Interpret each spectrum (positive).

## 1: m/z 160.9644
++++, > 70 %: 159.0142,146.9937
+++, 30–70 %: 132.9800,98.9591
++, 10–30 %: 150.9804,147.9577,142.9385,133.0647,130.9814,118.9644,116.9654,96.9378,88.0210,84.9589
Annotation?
Reads as inorganic or metal-containing ion. Estimated probability 0.80. Retention 134 s.

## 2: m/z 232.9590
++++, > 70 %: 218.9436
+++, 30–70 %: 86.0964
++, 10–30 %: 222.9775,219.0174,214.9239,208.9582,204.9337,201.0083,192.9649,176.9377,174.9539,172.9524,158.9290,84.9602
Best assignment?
Reads as inorganic or metal-containing ion. Estimated probability 0.80. Retention 135 s.

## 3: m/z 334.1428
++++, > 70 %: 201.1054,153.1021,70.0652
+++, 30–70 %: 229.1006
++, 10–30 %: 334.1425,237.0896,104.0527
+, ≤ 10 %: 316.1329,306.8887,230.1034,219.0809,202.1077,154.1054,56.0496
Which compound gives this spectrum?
[M+H]+ of C13H23N3O5S; a weak lead is Pro-Met-Ser, CSCCC(NC(=O)C1CCCN1)C(=O)NC(CO)C(=O)O or something close to it. Estimated probability 0.56. Retention 137 s.
Peak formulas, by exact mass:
70.0652 C4H8N+
104.0527 C4H10NS+
153.1021 C8H13N2O+
201.1054 C9H17N2OS+
229.1006 C10H17N2O2S+
237.0896 C8H17N2O4S+ loss of C5H7NO
316.1329 C13H22N3O4S+ loss of H2O
334.1425 precursor
Chance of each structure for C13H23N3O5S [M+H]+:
Pro-Met-Ser, CSCCC(NC(=O)C1CCCN1)C(=O)NC(CO)C(=O)O 56%
other 44%

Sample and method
Source: Mus musculus
Instrument: Q Exactive HF
Run details: material: pancreatic islets
Study: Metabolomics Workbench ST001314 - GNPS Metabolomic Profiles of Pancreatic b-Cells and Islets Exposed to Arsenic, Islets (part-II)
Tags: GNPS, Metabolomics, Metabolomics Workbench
